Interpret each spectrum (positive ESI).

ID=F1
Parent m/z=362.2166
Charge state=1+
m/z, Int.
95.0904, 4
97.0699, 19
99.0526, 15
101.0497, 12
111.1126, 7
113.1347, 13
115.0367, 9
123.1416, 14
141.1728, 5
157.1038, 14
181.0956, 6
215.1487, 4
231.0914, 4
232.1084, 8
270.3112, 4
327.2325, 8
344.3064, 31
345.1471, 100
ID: Composition C17H32NO7+; not identified further. A better scan would help confirm this. Some main peaks are unassigned, so the spectrum may be mixed. Retention time: 6.6 min.

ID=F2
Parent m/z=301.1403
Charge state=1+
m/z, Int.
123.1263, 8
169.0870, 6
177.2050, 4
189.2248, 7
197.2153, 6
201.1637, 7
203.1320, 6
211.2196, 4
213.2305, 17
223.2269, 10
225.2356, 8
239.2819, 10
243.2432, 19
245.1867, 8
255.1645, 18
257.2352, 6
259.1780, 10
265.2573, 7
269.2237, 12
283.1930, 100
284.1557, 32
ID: Tentative composition C16H22NaO4+. This ion alone may not settle the call. Some main peaks are unassigned, so the spectrum may be mixed. Retention time: 6.7 min.

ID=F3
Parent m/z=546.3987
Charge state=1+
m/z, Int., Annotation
121.0647, 36, C8H9O+
133.0859, 100, 
147.0804, 14, C10H11O+
149.0961, 6, C10H13O+
163.1117, 5, C11H15O+
165.0910, 50, C10H13O2+
177.1121, 24, 
184.0733, 11, C9H12O4+•
191.1068, 6, C12H15O2+
209.1171, 22, C12H17O3+
247.2056, 51, C17H27O+
273.2213, 5, C19H29O+
291.2319, 82, C19H31O2+
315.1803, 5, C16H27O6+
335.2585, 6, 
359.2050, 4, C18H31O7+ (C11H25NO lost)
403.2329, 17, C20H35O8+ (C9H21N lost)
529.3735, 5, C29H53O8+ (NH3 lost)
ID: Tentatively CCCCCCCCCc1ccc(OCCOCCOCCOCCOCCOCCOCCO)cc1 or a related isomer (C29H52O8, [M+NH4]+). (p = 0.51). Retention time: 6.8 min.
Chance of each structure for C29H52O8 [M+NH4]+: CCCCCCCCCc1ccc(OCCOCCOCCOCCOCCOCCOCCO)cc1 21%; CCCCCCC(C)(C)c1ccc(OCCOCCOCCOCCOCCOCCOCCO)cc1 17%; none of these 62%

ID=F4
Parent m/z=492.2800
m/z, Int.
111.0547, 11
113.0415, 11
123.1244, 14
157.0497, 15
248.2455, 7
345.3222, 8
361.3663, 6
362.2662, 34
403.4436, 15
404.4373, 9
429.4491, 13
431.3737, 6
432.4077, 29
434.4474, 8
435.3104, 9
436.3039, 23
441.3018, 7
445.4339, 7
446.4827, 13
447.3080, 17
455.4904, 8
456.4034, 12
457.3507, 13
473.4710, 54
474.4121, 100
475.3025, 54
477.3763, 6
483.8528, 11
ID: Composition C23H42NO10+; not identified further. A better scan would help confirm this. Some main peaks are unassigned, so the spectrum may be mixed. Retention time: 6.8 min.

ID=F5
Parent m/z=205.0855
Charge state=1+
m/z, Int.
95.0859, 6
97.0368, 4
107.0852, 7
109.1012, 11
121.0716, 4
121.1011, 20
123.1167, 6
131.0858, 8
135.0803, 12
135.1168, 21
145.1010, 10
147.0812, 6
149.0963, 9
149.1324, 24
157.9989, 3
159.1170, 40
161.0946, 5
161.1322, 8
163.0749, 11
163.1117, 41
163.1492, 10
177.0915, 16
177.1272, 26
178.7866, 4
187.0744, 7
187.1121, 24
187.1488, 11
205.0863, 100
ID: Tentative composition C12H13O3+. A better scan would help confirm this. Retention time: 6.9 min.

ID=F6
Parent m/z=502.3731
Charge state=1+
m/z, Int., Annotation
93.0694, 5, C7H9+
95.0853, 5, C7H11+
109.1009, 5, C8H13+
119.0853, 5, C9H11+
121.0647, 52, C8H9O+
123.0804, 4, C8H11O+
133.0858, 100, 
147.0806, 15, C10H11O+
149.0963, 7, C10H13O+
165.0910, 73, C10H13O2+
177.1120, 25, 
203.1795, 8, C15H23+
209.1171, 30, C12H17O3+
247.2056, 47, C17H27O+
271.1540, 8, C14H23O5+
291.2318, 81, 
315.1802, 8, C16H27O6+ (C11H25NO lost)
335.2574, 4, 
359.2059, 41, C18H31O7+ (C9H21N lost)
361.2732, 39, 
485.3489, 8, 
ID: Tentatively CCCCCCCCCc1ccc(OCCOCCOCCOCCOCCOCCO)cc1 or a related isomer (C27H48O7, [M+NH4]+). Likely class: Benzene and substituted derivatives. (p = 0.51). Retention time: 6.9 min.
Chance of each structure for C27H48O7 [M+NH4]+: CCCCCCCCCc1ccc(OCCOCCOCCOCCOCCOCCO)cc1 37%; CCCCCCC(C)(C)c1ccc(OCCOCCOCCOCCOCCOCCO)cc1 29%; CCC(C)CCC(CC)c1ccc(OCCOCCOCCOCCOCCOCCO)cc1 4%; none of these 30%

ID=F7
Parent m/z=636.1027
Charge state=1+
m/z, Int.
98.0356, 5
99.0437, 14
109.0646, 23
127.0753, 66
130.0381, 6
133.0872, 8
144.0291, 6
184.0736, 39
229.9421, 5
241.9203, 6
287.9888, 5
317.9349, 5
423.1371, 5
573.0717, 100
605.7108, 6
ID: Fragments with one fitting formula: 144.0291 C5H6NO4+, 127.0753 C7H11O2+, 109.0646 C7H9O+, 99.0437 C5H7O2+. Retention time: 6.9 min.

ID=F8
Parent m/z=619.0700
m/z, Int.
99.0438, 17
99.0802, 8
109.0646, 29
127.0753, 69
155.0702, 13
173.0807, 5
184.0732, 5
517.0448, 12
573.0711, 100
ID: Fragments with one fitting formula: 155.0702 C8H11O3+, 127.0753 C7H11O2+, 109.0646 C7H9O+, 99.0802 C6H11O+, 99.0438 C5H7O2+. Retention time: 7.0 min.

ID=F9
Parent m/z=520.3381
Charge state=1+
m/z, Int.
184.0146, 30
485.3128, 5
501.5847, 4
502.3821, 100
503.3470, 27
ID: Composition C26H51NO7P+; not identified further. A better scan would help confirm this. Some main peaks are unassigned, so the spectrum may be mixed. Retention time: 7.1 min.

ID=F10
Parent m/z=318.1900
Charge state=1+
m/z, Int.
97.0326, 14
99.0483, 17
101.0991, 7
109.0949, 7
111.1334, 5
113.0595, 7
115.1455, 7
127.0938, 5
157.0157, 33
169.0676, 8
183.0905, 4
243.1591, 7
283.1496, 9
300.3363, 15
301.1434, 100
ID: Composition C15H28NO6+; not identified further. A better scan would help confirm this. Some main peaks are unassigned, so the spectrum may be mixed. Retention time: 7.2 min.

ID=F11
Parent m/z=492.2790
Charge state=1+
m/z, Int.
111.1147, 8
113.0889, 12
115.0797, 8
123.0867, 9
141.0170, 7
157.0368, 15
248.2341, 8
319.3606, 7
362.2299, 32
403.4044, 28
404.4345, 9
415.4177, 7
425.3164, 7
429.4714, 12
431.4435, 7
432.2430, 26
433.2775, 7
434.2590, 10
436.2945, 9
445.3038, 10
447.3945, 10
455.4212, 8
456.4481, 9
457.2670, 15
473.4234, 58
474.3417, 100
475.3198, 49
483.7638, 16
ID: Composition C23H42NO10+; not identified further. A better scan would help confirm this. Some main peaks are unassigned, so the spectrum may be mixed. Retention time: 7.2 min.

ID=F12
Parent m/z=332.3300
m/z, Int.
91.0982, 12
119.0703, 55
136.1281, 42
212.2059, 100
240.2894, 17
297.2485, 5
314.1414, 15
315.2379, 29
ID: Composition C23H42N+; not identified further. A better scan would help confirm this. Retention time: 7.2 min.

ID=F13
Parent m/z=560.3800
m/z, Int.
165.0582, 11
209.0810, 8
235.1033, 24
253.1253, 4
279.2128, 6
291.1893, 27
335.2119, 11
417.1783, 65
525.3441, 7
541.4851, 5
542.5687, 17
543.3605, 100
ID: Tentative composition C29H54NO9+. A better scan would help confirm this. Retention time: 7.2 min.

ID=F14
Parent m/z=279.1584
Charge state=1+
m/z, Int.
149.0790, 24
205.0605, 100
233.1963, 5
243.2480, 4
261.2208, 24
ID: Composition C16H23O4+; not identified further. A better scan would help confirm this. Some main peaks are unassigned, so the spectrum may be mixed. Retention time: 7.3 min.

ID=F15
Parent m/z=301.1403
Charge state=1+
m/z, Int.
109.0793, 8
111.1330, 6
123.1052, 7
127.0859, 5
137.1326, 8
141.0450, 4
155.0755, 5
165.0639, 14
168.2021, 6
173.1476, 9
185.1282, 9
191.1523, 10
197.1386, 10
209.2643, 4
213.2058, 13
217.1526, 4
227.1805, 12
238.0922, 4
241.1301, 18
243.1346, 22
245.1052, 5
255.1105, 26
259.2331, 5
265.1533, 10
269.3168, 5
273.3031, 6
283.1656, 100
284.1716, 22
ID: Composition C16H22NaO4+; not identified further. This ion alone may not settle the call. Some main peaks are unassigned, so the spectrum may be mixed. Retention time: 7.3 min.

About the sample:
Species: Homo sapiens
Instrument: LTQ Orbitrap Velos
Time: 48 h
Material: hepatocarcinoma cell line cells
Extract: chloroform/methanol lipid phase (MPLEx)
Treatment: Ebola virus infection
Method: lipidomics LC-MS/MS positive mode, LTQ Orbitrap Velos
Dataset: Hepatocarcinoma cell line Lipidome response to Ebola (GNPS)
